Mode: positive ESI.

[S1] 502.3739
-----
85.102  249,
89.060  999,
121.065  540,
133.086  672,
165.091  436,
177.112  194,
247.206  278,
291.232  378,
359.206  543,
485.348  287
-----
[M+NH4]+ of C27H48O7; a weak lead is CCCCCCCCCc1ccc(OCCOCCOCCOCCOCCOCCO)cc1 or something close to it. Likely class: Benzene and substituted derivatives. It comes off at 10.5 min.
Peak formulas, by exact mass: 85.102: C6H13+ | 121.065: C8H9O+ | 165.091: C10H13O2+ | 247.206: C17H27O+ | 359.206: C18H31O7+ | 485.348: C27H49O7+
Ranked candidates for C27H48O7 [M+NH4]+: CCCCCCC(C)(C)c1ccc(OCCOCCOCCOCCOCCOCCO)cc1 (21%) | CCCCCCCCCc1ccc(OCCOCCOCCOCCOCCOCCO)cc1 (14%) | something else (65%)

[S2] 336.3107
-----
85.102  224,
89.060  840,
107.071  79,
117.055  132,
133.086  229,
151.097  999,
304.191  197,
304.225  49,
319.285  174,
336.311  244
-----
Likely Triethylene Glycol Monododecyl Ether, CCCCCCCCCCCCOCCOCCOCCO or a close isomer (C18H38O4, [M+NH4]+). Likely class: Organooxygen compounds. It comes off at 10.6 min.
Peak formulas, by exact mass: 85.102: C6H13+ | 107.071: C4H11O3+ | 117.055: C5H9O3+ | 151.097: C6H15O4+ | 319.285: C18H39O4+ | 336.311: C18H42NO4+ precursor
Ranked candidates for C18H38O4 [M+NH4]+: Triethylene Glycol Monododecyl Ether, CCCCCCCCCCCCOCCOCCOCCO (71%) | 2-[2-[2-(10-methylundecoxy)ethoxy]ethoxy]ethanol, CC(C)CCCCCCCCCOCCOCCOCCO (6%) | 2-[2-[2-(3-methylundecoxy)ethoxy]ethoxy]ethanol, CCCCCCCCC(C)CCOCCOCCOCCO (5%) | 2-[2-[2-(9-methylundecoxy)ethoxy]ethoxy]ethanol, CCC(C)CCCCCCCCOCCOCCOCCO (4%) | 2-[2-[2-(5-methylundecoxy)ethoxy]ethoxy]ethanol, CCCCCCC(C)CCCCOCCOCCOCCO (3%) | something else (11%)

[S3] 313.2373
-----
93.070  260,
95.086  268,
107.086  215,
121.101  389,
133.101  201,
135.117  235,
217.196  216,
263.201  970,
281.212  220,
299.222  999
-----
C18H33O4+; most likely C18H32O4 as [M+H]+. No structure assigned. It comes off at 10.6 min.
Peak formulas, by exact mass: 93.070: C7H9+ | 95.086: C7H11+ | 107.086: C8H11+ | 121.101: C9H13+ | 133.101: C10H13+ | 135.117: C10H15+ | 217.196: C16H25+ | 263.201: C17H27O2+ | 281.212: C17H29O3+ | 299.222: C17H31O4+

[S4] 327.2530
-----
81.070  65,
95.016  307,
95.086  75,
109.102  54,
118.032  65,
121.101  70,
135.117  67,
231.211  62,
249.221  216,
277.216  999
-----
C19H35O4+; most likely C19H34O4 as [M+H]+. No structure assigned. It comes off at 10.6 min.
Peak formulas, by exact mass: 81.070: C6H9+ | 95.086: C7H11+ | 109.102: C8H13+ | 121.101: C9H13+ | 135.117: C10H15+ | 231.211: C17H27+ | 249.221: C17H29O+ | 277.216: C18H29O2+

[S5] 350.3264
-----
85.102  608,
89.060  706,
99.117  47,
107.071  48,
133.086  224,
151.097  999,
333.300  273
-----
[M+NH4]+ of C19H40O4; a weak lead is 2-[2-(2-tridecoxyethoxy)ethoxy]ethanol, CCCCCCCCCCCCCOCCOCCOCCO or something close to it. Likely class: Organooxygen compounds. It comes off at 10.6 min.
Peak formulas, by exact mass: 85.102: C6H13+ | 99.117: C7H15+ | 107.071: C4H11O3+ | 151.097: C6H15O4+ | 333.300: C19H41O4+
Ranked candidates for C19H40O4 [M+NH4]+: 2-[2-(2-tridecoxyethoxy)ethoxy]ethanol, CCCCCCCCCCCCCOCCOCCOCCO (57%) | something else (43%)

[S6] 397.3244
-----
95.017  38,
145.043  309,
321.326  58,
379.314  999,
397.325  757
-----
Losses from the precursor: H2O to 379.314. Tentative formulas, best first: C23H45N2OS+ (score 0.26, explains 74%). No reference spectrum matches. It comes off at 10.7 min.

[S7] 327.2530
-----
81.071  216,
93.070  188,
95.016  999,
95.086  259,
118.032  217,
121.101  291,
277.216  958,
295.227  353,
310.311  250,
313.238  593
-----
The ion is C19H35O4+. It comes off at 10.7 min.
Peak formulas, by exact mass: 81.071: C6H9+ | 93.070: C7H9+ | 95.086: C7H11+ | 121.101: C9H13+ | 277.216: C18H29O2+ | 295.227: C18H31O3+ | 313.238: C18H33O4+

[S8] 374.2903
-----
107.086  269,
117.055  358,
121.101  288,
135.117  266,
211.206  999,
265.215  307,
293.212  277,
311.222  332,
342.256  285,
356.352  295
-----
Tentative formulas, best first: C20H40NO5+ (score 0.68, explains 80%). Under C20H40NO5+: fragments: 311.222 C18H31O4+, 293.212 C18H29O3+, 211.206 C14H27O+, 135.117 C10H15+, 121.101 C9H13+, 117.055 C5H9O3+, 107.086 C8H11+. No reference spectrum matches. It comes off at 10.8 min.

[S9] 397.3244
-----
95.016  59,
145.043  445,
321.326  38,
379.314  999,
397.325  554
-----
Losses from the precursor: H2O to 379.314. Tentative formulas, best first: C23H45N2OS+ (score 0.27, explains 75%). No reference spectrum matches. It comes off at 10.8 min.

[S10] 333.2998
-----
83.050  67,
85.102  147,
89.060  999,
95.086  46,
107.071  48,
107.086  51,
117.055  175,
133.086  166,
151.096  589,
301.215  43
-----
Tentative formulas, best first: C19H41O4+ (score 0.86, explains 79%). If right, neutral C19H40O4, [M+H]+. Under C19H41O4+: fragment formulas: 151.096 C6H15O4+, 117.055 C5H9O3+, 107.086 C8H11+, 107.071 C4H11O3+, 95.086 C7H11+, 85.102 C6H13+, 83.050 C5H7O+. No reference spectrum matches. It comes off at 10.8 min.

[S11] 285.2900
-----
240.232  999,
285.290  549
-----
Likely N-[3-(Dimethylamino)propyl]dodecanamide, CCCCCCCCCCCC(=O)NCCCN(C)C or a close isomer (C17H36N2O, [M+H]+). Likely class: Fatty Acyls. It comes off at 11.0 min.
Peak formulas, by exact mass: 240.232: C15H30NO+ | 285.290: C17H37N2O+ precursor
Ranked candidates for C17H36N2O [M+H]+: N-[3-(Dimethylamino)propyl]dodecanamide, CCCCCCCCCCCC(=O)NCCCN(C)C (89%) | something else (11%)

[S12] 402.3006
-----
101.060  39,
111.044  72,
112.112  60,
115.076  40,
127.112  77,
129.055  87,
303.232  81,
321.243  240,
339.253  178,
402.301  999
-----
Ion formula probably C25H40NO3+. It comes off at 11.0 min.
Peak formulas, by exact mass: 101.060: C5H9O2+ | 111.044: C6H7O2+ | 112.112: C7H14N+ | 115.076: C6H11O2+ | 127.112: C8H15O+ | 129.055: C6H9O3+ | 303.232: C20H31O2+ | 321.243: C20H33O3+ | 402.301: C25H40NO3+ precursor

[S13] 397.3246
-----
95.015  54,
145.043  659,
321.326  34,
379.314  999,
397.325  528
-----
Losses from the precursor: H2O to 379.314. Tentative formulas, best first: C23H45N2OS+ (score 0.47, explains 78%). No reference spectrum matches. It comes off at 11.0 min.

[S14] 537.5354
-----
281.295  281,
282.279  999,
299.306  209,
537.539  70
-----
Likely N-[2-(hexadecanoylamino)ethyl]hexadecanamide, CCCCCCCCCCCCCCCC(=O)NCCNC(=O)CCCCCCCCCCCCCCC or a close isomer (C34H68N2O2, [M+H]+). Likely class: Fatty Acyls. It comes off at 11.2 min.
Peak formulas, by exact mass: 281.295: C18H37N2+ | 282.279: C18H36NO+ | 299.306: C18H39N2O+ | 537.539: C34H69N2O2+ precursor
Ranked candidates for C34H68N2O2 [M+H]+: N-[2-(hexadecanoylamino)ethyl]hexadecanamide, CCCCCCCCCCCCCCCC(=O)NCCNC(=O)CCCCCCCCCCCCCCC (73%) | 2-hexyl-N-[2-(2-hexyldecanoylamino)ethyl]decanamide, CCCCCCCCC(CCCCCC)C(=O)NCCNC(=O)C(CCCCCC)CCCCCCCC (4%) | something else (23%)

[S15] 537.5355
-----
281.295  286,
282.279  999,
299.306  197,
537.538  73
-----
Likely N-[2-(hexadecanoylamino)ethyl]hexadecanamide, CCCCCCCCCCCCCCCC(=O)NCCNC(=O)CCCCCCCCCCCCCCC or a close isomer (C34H68N2O2, [M+H]+). Likely class: Fatty Acyls. It comes off at 11.3 min.
Peak formulas, by exact mass: 281.295: C18H37N2+ | 282.279: C18H36NO+ | 299.306: C18H39N2O+ | 537.538: C34H69N2O2+ precursor
Ranked candidates for C34H68N2O2 [M+H]+: N-[2-(hexadecanoylamino)ethyl]hexadecanamide, CCCCCCCCCCCCCCCC(=O)NCCNC(=O)CCCCCCCCCCCCCCC (73%) | 2-hexyl-N-[2-(2-hexyldecanoylamino)ethyl]decanamide, CCCCCCCCC(CCCCCC)C(=O)NCCNC(=O)C(CCCCCC)CCCCCCCC (4%) | something else (23%)

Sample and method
Mass spectrometer: Q Exactive
Study design: Marine dissolved organic matter from surface seawater at a pier was analysed by two-dimensional LC-MS/MS. Fractions from the first-dimension separation and pooled samples were measured, with blanks for background.
Sample metadata: method: basic mobile phase; run type: pooled QC
Study: 2D-DOM I
